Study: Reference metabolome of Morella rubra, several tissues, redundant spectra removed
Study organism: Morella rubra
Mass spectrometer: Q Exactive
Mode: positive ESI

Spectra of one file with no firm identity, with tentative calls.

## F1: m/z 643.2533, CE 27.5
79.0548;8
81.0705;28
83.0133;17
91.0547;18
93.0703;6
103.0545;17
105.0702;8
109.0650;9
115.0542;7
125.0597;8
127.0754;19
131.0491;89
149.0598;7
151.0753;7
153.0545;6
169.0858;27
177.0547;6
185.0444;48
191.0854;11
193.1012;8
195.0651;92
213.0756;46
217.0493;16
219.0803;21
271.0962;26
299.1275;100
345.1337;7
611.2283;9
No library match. Candidate ion formulas, none certain: C37H39O10+ (score 0.72, explains 88%). If right, neutral C37H38O10, [M+H]+. Assuming C37H39O10+: peaks explained: 611.2283 C36H35O9+, 345.1337 C19H21O6+, 299.1275 C18H19O4+, 271.0962 C16H15O4+, 219.0803 C16H11O+, 217.0493 C12H9O4+, 213.0756 C10H13O5+, 195.0651 C10H11O4+, 193.1012 C15H13+, 191.0854 C15H11+, 185.0444 C8H9O5+, 177.0547 C10H9O3+, 169.0858 C9H13O3+, 153.0545 C8H9O3+, 151.0753 C9H11O2+, 149.0598 C9H9O2+, 131.0491 C9H7O+, 127.0754 C7H11O2+, 125.0597 C7H9O2+, 115.0542 C9H7+, 109.0650 C7H9O+, 105.0702 C8H9+, 103.0545 C8H7+, 93.0703 C7H9+, 91.0547 C7H7+, 83.0133 C4H3O2+, 81.0705 C6H9+, 79.0548 C6H7+.

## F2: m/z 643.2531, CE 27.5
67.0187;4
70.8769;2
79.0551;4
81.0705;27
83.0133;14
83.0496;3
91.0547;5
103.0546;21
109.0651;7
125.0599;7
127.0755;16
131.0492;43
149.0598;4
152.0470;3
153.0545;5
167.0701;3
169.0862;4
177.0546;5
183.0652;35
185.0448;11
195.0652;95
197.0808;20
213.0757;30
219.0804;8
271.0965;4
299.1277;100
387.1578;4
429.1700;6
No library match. Candidate ion formulas, none certain: C37H39O10+ (score 0.65, explains 87%). If right, neutral C37H38O10, [M+H]+. Assuming C37H39O10+: fragment formulas: 429.1700 C27H25O5+, 299.1277 C18H19O4+, 271.0965 C16H15O4+, 219.0804 C16H11O+, 213.0757 C10H13O5+, 197.0808 C10H13O4+, 195.0652 C10H11O4+, 185.0448 C8H9O5+, 183.0652 C9H11O4+, 177.0546 C10H9O3+, 169.0862 C9H13O3+, 153.0545 C8H9O3+, 131.0492 C9H7O+, 127.0755 C7H11O2+, 125.0599 C7H9O2+, 109.0651 C7H9O+, 103.0546 C8H7+, 91.0547 C7H7+, 83.0133 C4H3O2+, 81.0705 C6H9+, 67.0187 C4H3O+.

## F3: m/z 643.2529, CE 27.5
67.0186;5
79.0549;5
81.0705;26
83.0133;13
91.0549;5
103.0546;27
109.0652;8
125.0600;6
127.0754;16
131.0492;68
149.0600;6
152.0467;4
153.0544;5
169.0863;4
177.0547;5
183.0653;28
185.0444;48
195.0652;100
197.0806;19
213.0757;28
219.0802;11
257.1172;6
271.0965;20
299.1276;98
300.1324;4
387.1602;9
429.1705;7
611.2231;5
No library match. Candidate ion formulas, none certain: C37H39O10+ (score 0.64, explains 92%). If right, neutral C37H38O10, [M+H]+. Assuming C37H39O10+: assigned ions: 429.1705 C27H25O5+, 387.1602 C25H23O4+, 299.1276 C18H19O4+, 271.0965 C16H15O4+, 257.1172 C16H17O3+, 219.0802 C16H11O+, 213.0757 C10H13O5+, 197.0806 C10H13O4+, 195.0652 C10H11O4+, 185.0444 C8H9O5+, 183.0653 C9H11O4+, 177.0547 C10H9O3+, 169.0863 C9H13O3+, 153.0544 C8H9O3+, 149.0600 C9H9O2+, 131.0492 C9H7O+, 127.0754 C7H11O2+, 125.0600 C7H9O2+, 109.0652 C7H9O+, 103.0546 C8H7+, 91.0549 C7H7+, 83.0133 C4H3O2+, 81.0705 C6H9+, 79.0549 C6H7+, 67.0186 C4H3O+.

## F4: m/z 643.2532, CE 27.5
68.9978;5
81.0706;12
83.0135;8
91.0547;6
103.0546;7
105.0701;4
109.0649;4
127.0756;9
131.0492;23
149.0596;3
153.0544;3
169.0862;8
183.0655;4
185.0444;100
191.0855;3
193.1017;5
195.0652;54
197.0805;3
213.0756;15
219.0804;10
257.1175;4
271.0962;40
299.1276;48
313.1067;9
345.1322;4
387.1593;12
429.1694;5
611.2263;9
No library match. Candidate ion formulas, none certain: C37H39O10+ (score 0.73, explains 89%). If right, neutral C37H38O10, [M+H]+. Assuming C37H39O10+: main product ions: 611.2263 C36H35O9+, 429.1694 C27H25O5+, 387.1593 C25H23O4+, 313.1067 C18H17O5+, 299.1276 C18H19O4+, 271.0962 C16H15O4+, 257.1175 C16H17O3+, 219.0804 C16H11O+, 213.0756 C10H13O5+, 195.0652 C10H11O4+, 193.1017 C15H13+, 185.0444 C8H9O5+, 169.0862 C9H13O3+, 131.0492 C9H7O+, 127.0756 C7H11O2+, 105.0701 C8H9+, 103.0546 C8H7+, 91.0547 C7H7+, 83.0135 C4H3O2+, 81.0706 C6H9+, 68.9978 C3HO2+.

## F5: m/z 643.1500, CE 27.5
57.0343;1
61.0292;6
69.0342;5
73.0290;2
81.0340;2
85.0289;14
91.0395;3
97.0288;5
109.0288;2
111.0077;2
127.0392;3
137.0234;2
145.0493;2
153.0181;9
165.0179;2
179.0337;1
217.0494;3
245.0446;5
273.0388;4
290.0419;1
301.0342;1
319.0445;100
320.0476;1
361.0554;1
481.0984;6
Likely Myricetin 3,3'-digalactoside, O=c1c(OC2OC(CO)C(O)C(O)C2O)c(-c2cc(O)c(O)c(OC3OC(CO)C(O)C(O)C3O)c2)oc2cc(O)cc(O)c12 or a close isomer (C27H30O18, [M+H]+). Class: Flavonoids. Confidence 0.90.
Fragment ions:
  m/z 61.0292 C2H5O2+
  m/z 69.0342 C4H5O+
  m/z 85.0289 C4H5O2+
  m/z 97.0288 C5H5O2+
  m/z 153.0181 C7H5O4+
  m/z 245.0446 C13H9O5+
  m/z 273.0388 C14H9O6+
  m/z 319.0445 C15H11O8+
  m/z 481.0984 C21H21O13+

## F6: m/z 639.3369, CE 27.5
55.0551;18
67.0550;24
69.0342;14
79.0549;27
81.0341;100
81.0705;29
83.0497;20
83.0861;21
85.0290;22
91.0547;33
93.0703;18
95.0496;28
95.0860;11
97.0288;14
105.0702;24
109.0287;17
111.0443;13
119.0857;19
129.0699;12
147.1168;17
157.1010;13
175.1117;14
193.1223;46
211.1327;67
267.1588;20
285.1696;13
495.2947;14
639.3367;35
Tentative composition C33H51O12+. Confidence 0.81.
Fragment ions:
  m/z 55.0551 C4H7+
  m/z 67.0550 C5H7+
  m/z 69.0342 C4H5O+
  m/z 79.0549 C6H7+
  m/z 81.0341 C5H5O+
  m/z 81.0705 C6H9+
  m/z 83.0497 C5H7O+
  m/z 83.0861 C6H11+
  m/z 85.0290 C4H5O2+
  m/z 91.0547 C7H7+
  m/z 93.0703 C7H9+
  m/z 95.0496 C6H7O+
  m/z 95.0860 C7H11+
  m/z 97.0288 C5H5O2+
  m/z 105.0702 C8H9+
  m/z 109.0287 C6H5O2+
  m/z 111.0443 C6H7O2+
  m/z 119.0857 C9H11+
  m/z 129.0699 C10H9+
  m/z 147.1168 C11H15+
  m/z 157.1010 C12H13+
  m/z 175.1117 C12H15O+
  m/z 193.1223 C12H17O2+
  m/z 211.1327 C12H19O3+
  m/z 267.1588 C15H23O4+
  m/z 285.1696 C15H25O5+
  m/z 495.2947 C27H43O8+
  m/z 639.3367 precursor

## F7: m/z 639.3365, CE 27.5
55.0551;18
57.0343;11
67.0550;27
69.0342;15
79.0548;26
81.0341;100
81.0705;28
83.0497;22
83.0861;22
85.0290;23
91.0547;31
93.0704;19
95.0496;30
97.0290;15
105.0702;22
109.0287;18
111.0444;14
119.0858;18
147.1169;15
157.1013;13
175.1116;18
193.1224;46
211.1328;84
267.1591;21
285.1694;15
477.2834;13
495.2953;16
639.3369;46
Tentative composition C33H51O12+. Confidence 0.81.
Fragment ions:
  m/z 55.0551 C4H7+
  m/z 57.0343 C3H5O+
  m/z 67.0550 C5H7+
  m/z 69.0342 C4H5O+
  m/z 79.0548 C6H7+
  m/z 81.0341 C5H5O+
  m/z 81.0705 C6H9+
  m/z 83.0497 C5H7O+
  m/z 83.0861 C6H11+
  m/z 85.0290 C4H5O2+
  m/z 91.0547 C7H7+
  m/z 93.0704 C7H9+
  m/z 95.0496 C6H7O+
  m/z 97.0290 C5H5O2+
  m/z 105.0702 C8H9+
  m/z 109.0287 C6H5O2+
  m/z 111.0444 C6H7O2+
  m/z 119.0858 C9H11+
  m/z 147.1169 C11H15+
  m/z 157.1013 C12H13+
  m/z 175.1116 C12H15O+
  m/z 193.1224 C12H17O2+
  m/z 211.1328 C12H19O3+
  m/z 267.1591 C15H23O4+
  m/z 285.1694 C15H25O5+
  m/z 495.2953 C27H43O8+
  m/z 639.3369 precursor

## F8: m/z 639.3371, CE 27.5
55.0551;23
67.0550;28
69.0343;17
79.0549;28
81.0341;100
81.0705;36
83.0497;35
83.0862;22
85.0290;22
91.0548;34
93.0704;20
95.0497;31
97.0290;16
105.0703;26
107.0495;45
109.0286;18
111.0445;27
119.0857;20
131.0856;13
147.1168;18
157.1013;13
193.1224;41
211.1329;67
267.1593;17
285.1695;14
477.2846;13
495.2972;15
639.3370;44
Tentative composition C33H51O12+. Confidence 0.81.
Fragment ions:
  m/z 55.0551 C4H7+
  m/z 67.0550 C5H7+
  m/z 69.0343 C4H5O+
  m/z 79.0549 C6H7+
  m/z 81.0341 C5H5O+
  m/z 81.0705 C6H9+
  m/z 83.0497 C5H7O+
  m/z 83.0862 C6H11+
  m/z 85.0290 C4H5O2+
  m/z 91.0548 C7H7+
  m/z 93.0704 C7H9+
  m/z 95.0497 C6H7O+
  m/z 97.0290 C5H5O2+
  m/z 105.0703 C8H9+
  m/z 107.0495 C7H7O+
  m/z 109.0286 C6H5O2+
  m/z 111.0445 C6H7O2+
  m/z 119.0857 C9H11+
  m/z 131.0856 C10H11+
  m/z 147.1168 C11H15+
  m/z 157.1013 C12H13+
  m/z 193.1224 C12H17O2+
  m/z 211.1329 C12H19O3+
  m/z 267.1593 C15H23O4+
  m/z 285.1695 C15H25O5+
  m/z 477.2846 C27H41O7+
  m/z 639.3370 precursor

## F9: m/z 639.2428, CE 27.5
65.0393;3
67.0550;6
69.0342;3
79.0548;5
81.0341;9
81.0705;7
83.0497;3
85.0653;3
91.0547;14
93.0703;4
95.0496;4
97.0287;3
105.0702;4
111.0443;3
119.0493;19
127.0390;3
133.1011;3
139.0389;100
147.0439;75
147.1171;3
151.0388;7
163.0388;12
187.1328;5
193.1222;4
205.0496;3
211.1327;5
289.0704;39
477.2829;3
Tentative composition C34H39O12+. Confidence 0.68.
Fragment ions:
  m/z 67.0550 C5H7+
  m/z 79.0548 C6H7+
  m/z 81.0341 C5H5O+
  m/z 81.0705 C6H9+
  m/z 91.0547 C7H7+
  m/z 105.0702 C8H9+
  m/z 119.0493 C8H7O+
  m/z 139.0389 C7H7O3+
  m/z 147.0439 C9H7O2+
  m/z 151.0388 C8H7O3+
  m/z 163.0388 C9H7O3+
  m/z 187.1328 C10H19O3+
  m/z 193.1222 C12H17O2+
  m/z 211.1327 C12H19O3+
  m/z 289.0704 C15H13O6+

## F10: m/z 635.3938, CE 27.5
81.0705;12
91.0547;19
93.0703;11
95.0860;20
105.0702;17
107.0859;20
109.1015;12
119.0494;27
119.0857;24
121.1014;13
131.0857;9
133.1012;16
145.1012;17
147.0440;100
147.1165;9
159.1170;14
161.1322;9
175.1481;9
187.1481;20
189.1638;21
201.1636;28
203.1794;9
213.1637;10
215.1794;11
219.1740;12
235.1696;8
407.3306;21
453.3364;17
[M+H]+ of C39H54O7; a weak lead is 3-O-Coumaroylarjunolic acid, CC1(C)CCC2(C(=O)O)CCC3(C)C(=CCC4C5(C)CC(O)C(OC(=O)C=Cc6ccc(O)cc6)C(C)(CO)C5CCC43C)C2C1 or something close to it. Class: Prenol lipids. Confidence 0.51.
Ranked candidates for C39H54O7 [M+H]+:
  3-O-trans-p-coumaroyltormentic acid, CC1CCC2(C(=O)O)CCC3(C)C(=CCC4C5(C)CC(O)C(OC(=O)C=Cc6ccc(O)cc6)C(C)(C)C5CCC43C)C2C1(C)O, p=17%
  3-O-Coumaroylarjunolic acid, CC1(C)CCC2(C(=O)O)CCC3(C)C(=CCC4C5(C)CC(O)C(OC(=O)C=Cc6ccc(O)cc6)C(C)(CO)C5CCC43C)C2C1, p=4%
  CC1(C)CCC2(C(=O)O)CCC3(C)C(=CCC4C5(C)CC(O)C(O)C(C)(COC(=O)C=Cc6ccc(O)cc6)C5CCC43C)C2C1, p=4%
  3-O-Coumaroylasiatic acid, CC1CCC2(C(=O)O)CCC3(C)C(=CCC4C5(C)CC(O)C(OC(=O)C=Cc6ccc(O)cc6)C(C)(CO)C5CCC43C)C2C1C, p=3%
  other, p=72%
Fragment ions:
  m/z 81.0705 C6H9+
  m/z 91.0547 C7H7+
  m/z 93.0703 C7H9+
  m/z 95.0860 C7H11+
  m/z 105.0702 C8H9+
  m/z 107.0859 C8H11+
  m/z 109.1015 C8H13+
  m/z 119.0494 C8H7O+
  m/z 119.0857 C9H11+
  m/z 121.1014 C9H13+
  m/z 131.0857 C10H11+
  m/z 133.1012 C10H13+
  m/z 145.1012 C11H13+
  m/z 147.0440 C9H7O2+
  m/z 147.1165 C11H15+
  m/z 159.1170 C12H15+
  m/z 161.1322 C12H17+
  m/z 175.1481 C13H19+
  m/z 187.1481 C14H19+
  m/z 189.1638 C14H21+
  m/z 201.1636 C15H21+
  m/z 203.1794 C15H23+
  m/z 213.1637 C16H21+
  m/z 215.1794 C16H23+
  m/z 219.1740 C15H23O+
  m/z 235.1696 C15H23O2+
  m/z 407.3306 C29H43O+
  m/z 453.3364 C30H45O3+

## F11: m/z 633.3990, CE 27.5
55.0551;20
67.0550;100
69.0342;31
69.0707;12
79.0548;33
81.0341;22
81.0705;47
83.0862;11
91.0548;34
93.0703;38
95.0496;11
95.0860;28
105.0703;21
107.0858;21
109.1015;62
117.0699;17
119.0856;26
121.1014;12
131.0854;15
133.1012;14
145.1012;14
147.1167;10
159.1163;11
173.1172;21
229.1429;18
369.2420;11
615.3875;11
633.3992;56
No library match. No formula scored well. By mass alone: 173.1172 C9H17O3+, 147.1167 C11H15+, 145.1012 C11H13+, 133.1012 C10H13+, 131.0854 C10H11+, 121.1014 C9H13+, 119.0856 C9H11+, 117.0699 C9H9+, 109.1015 C8H13+, 107.0858 C8H11+, 105.0703 C8H9+, 95.0860 C7H11+, 95.0496 C6H7O+, 93.0703 C7H9+, 91.0548 C7H7+. Possible markers: 91.0548 (benzyl or tropylium).

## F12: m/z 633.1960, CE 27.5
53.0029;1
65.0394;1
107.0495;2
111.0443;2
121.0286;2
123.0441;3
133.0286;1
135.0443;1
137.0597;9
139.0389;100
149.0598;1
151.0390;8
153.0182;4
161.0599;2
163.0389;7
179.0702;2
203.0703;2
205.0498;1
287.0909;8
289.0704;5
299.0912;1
Tentative composition C34H33O12+. Confidence 0.76.
Fragment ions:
  m/z 137.0597 C8H9O2+
  m/z 139.0389 C7H7O3+
  m/z 151.0390 C8H7O3+
  m/z 153.0182 C7H5O4+
  m/z 163.0389 C9H7O3+
  m/z 287.0909 C16H15O5+
  m/z 289.0704 C15H13O6+

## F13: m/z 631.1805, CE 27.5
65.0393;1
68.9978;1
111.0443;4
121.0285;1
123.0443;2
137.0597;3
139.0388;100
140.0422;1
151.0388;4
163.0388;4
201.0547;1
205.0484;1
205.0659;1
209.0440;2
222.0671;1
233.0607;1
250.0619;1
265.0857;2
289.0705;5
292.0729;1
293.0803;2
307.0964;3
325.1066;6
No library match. Candidate ion formulas, none certain: C34H31O12+ (score 0.82, explains 86%). If right, neutral C34H30O12, [M+H]+. Assuming C34H31O12+: fragment formulas: 325.1066 C19H17O5+, 289.0705 C15H13O6+, 163.0388 C9H7O3+, 151.0388 C8H7O3+, 139.0388 C7H7O3+.

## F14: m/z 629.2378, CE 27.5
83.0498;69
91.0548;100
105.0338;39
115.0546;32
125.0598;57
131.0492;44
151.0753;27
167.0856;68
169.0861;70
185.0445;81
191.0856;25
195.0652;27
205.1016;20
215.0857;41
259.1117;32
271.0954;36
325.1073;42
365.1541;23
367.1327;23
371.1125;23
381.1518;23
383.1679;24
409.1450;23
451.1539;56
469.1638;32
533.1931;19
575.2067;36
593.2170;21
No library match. No formula scored well. Losses from the precursor: 2 H2O to 593.2170, 3 H2O to 575.2067. By mass alone: 169.0861 C9H13O3+, 151.0753 C9H11O2+, 125.0598 C7H9O2+, 115.0546 C9H7+.

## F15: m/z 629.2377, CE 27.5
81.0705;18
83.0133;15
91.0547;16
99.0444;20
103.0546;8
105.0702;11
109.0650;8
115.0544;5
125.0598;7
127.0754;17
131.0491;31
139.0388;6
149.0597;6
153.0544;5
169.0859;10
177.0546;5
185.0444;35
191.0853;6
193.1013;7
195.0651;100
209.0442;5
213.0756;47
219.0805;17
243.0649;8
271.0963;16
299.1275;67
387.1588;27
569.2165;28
Tentative composition C36H37O10+. Confidence 0.56.
Ranked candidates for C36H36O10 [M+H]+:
  Gnidicin, C=C(C)C12OC3(c4ccccc4)OC1C1C4OC4(CO)C(O)C4(O)C(=O)C(C)=CC4C1(O3)C(C)C2OC(=O)C=Cc1ccccc1, p=21%
  other, p=79%
Fragment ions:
  m/z 81.0705 C6H9+
  m/z 83.0133 C4H3O2+
  m/z 91.0547 C7H7+
  m/z 99.0444 C5H7O2+
  m/z 103.0546 C8H7+
  m/z 105.0702 C8H9+
  m/z 109.0650 C7H9O+
  m/z 115.0544 C9H7+
  m/z 125.0598 C7H9O2+
  m/z 127.0754 C7H11O2+
  m/z 131.0491 C9H7O+
  m/z 139.0388 C7H7O3+
  m/z 149.0597 C9H9O2+
  m/z 153.0544 C8H9O3+
  m/z 169.0859 C9H13O3+
  m/z 177.0546 C10H9O3+
  m/z 185.0444 C8H9O5+
  m/z 191.0853 C15H11+
  m/z 193.1013 C15H13+
  m/z 195.0651 C10H11O4+
  m/z 209.0442 C10H9O5+
  m/z 213.0756 C10H13O5+
  m/z 219.0805 C16H11O+
  m/z 243.0649 C14H11O4+
  m/z 271.0963 C16H15O4+
  m/z 299.1275 C18H19O4+
  m/z 387.1588 C25H23O4+
  m/z 569.2165 C34H33O8+ loss of C2H4O2

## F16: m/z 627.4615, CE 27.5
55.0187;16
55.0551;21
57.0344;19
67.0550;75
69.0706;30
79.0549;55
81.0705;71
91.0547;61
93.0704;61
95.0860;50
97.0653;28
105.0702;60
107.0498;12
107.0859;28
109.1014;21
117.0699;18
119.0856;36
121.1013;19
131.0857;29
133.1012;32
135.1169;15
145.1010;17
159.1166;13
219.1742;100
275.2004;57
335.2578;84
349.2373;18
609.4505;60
Tentative composition C39H63O6+.
Fragment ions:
  m/z 55.0187 C3H3O+
  m/z 55.0551 C4H7+
  m/z 57.0344 C3H5O+
  m/z 67.0550 C5H7+
  m/z 69.0706 C5H9+
  m/z 79.0549 C6H7+
  m/z 81.0705 C6H9+
  m/z 91.0547 C7H7+
  m/z 93.0704 C7H9+
  m/z 95.0860 C7H11+
  m/z 97.0653 C6H9O+
  m/z 105.0702 C8H9+
  m/z 107.0498 C7H7O+
  m/z 107.0859 C8H11+
  m/z 109.1014 C8H13+
  m/z 117.0699 C9H9+
  m/z 119.0856 C9H11+
  m/z 121.1013 C9H13+
  m/z 131.0857 C10H11+
  m/z 133.1012 C10H13+
  m/z 135.1169 C10H15+
  m/z 145.1010 C11H13+
  m/z 159.1166 C12H15+
  m/z 219.1742 C15H23O+
  m/z 275.2004 C18H27O2+
  m/z 335.2578 C21H35O3+
  m/z 349.2373 C21H33O4+
  m/z 609.4505 C39H61O5+ loss of H2O

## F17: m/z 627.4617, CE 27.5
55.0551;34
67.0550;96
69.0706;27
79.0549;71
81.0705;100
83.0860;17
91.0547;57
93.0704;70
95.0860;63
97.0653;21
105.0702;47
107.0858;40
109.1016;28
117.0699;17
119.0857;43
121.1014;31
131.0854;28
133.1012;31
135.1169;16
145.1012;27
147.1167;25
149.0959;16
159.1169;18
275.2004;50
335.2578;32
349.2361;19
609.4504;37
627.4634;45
Tentative composition C39H63O6+.
Fragment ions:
  m/z 55.0551 C4H7+
  m/z 67.0550 C5H7+
  m/z 69.0706 C5H9+
  m/z 79.0549 C6H7+
  m/z 81.0705 C6H9+
  m/z 83.0860 C6H11+
  m/z 91.0547 C7H7+
  m/z 93.0704 C7H9+
  m/z 95.0860 C7H11+
  m/z 97.0653 C6H9O+
  m/z 105.0702 C8H9+
  m/z 107.0858 C8H11+
  m/z 109.1016 C8H13+
  m/z 117.0699 C9H9+
  m/z 119.0857 C9H11+
  m/z 121.1014 C9H13+
  m/z 131.0854 C10H11+
  m/z 133.1012 C10H13+
  m/z 135.1169 C10H15+
  m/z 145.1012 C11H13+
  m/z 147.1167 C11H15+
  m/z 149.0959 C10H13O+
  m/z 159.1169 C12H15+
  m/z 275.2004 C18H27O2+
  m/z 335.2578 C21H35O3+
  m/z 609.4504 C39H61O5+ loss of H2O
  m/z 627.4634 precursor

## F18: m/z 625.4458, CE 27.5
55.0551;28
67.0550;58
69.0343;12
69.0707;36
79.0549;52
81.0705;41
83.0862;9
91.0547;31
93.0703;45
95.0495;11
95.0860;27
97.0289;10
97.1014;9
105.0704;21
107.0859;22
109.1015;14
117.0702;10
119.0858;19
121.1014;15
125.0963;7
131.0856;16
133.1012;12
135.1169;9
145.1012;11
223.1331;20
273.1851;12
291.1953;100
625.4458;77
Tentative composition C39H61O6+. Confidence 0.56.
Fragment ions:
  m/z 55.0551 C4H7+
  m/z 67.0550 C5H7+
  m/z 69.0343 C4H5O+
  m/z 69.0707 C5H9+
  m/z 79.0549 C6H7+
  m/z 81.0705 C6H9+
  m/z 83.0862 C6H11+
  m/z 91.0547 C7H7+
  m/z 93.0703 C7H9+
  m/z 95.0495 C6H7O+
  m/z 95.0860 C7H11+
  m/z 97.0289 C5H5O2+
  m/z 97.1014 C7H13+
  m/z 105.0704 C8H9+
  m/z 107.0859 C8H11+
  m/z 109.1015 C8H13+
  m/z 117.0702 C9H9+
  m/z 119.0858 C9H11+
  m/z 121.1014 C9H13+
  m/z 125.0963 C8H13O+
  m/z 131.0856 C10H11+
  m/z 133.1012 C10H13+
  m/z 135.1169 C10H15+
  m/z 145.1012 C11H13+
  m/z 223.1331 C13H19O3+
  m/z 273.1851 C18H25O2+
  m/z 291.1953 C18H27O3+
  m/z 625.4458 precursor

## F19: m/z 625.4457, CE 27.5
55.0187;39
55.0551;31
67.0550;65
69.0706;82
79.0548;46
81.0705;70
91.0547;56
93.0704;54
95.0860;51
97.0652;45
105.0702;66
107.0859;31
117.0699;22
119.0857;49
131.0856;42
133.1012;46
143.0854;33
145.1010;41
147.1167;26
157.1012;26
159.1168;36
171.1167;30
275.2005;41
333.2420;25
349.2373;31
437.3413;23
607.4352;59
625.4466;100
Tentative composition C39H61O6+. Confidence 0.81.
Fragment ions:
  m/z 55.0187 C3H3O+
  m/z 55.0551 C4H7+
  m/z 67.0550 C5H7+
  m/z 69.0706 C5H9+
  m/z 79.0548 C6H7+
  m/z 81.0705 C6H9+
  m/z 91.0547 C7H7+
  m/z 93.0704 C7H9+
  m/z 95.0860 C7H11+
  m/z 97.0652 C6H9O+
  m/z 105.0702 C8H9+
  m/z 107.0859 C8H11+
  m/z 117.0699 C9H9+
  m/z 119.0857 C9H11+
  m/z 131.0856 C10H11+
  m/z 133.1012 C10H13+
  m/z 143.0854 C11H11+
  m/z 145.1010 C11H13+
  m/z 147.1167 C11H15+
  m/z 157.1012 C12H13+
  m/z 159.1168 C12H15+
  m/z 171.1167 C13H15+
  m/z 275.2005 C18H27O2+
  m/z 333.2420 C21H33O3+
  m/z 349.2373 C21H33O4+
  m/z 437.3413 C30H45O2+
  m/z 607.4352 C39H59O5+ loss of H2O
  m/z 625.4466 precursor
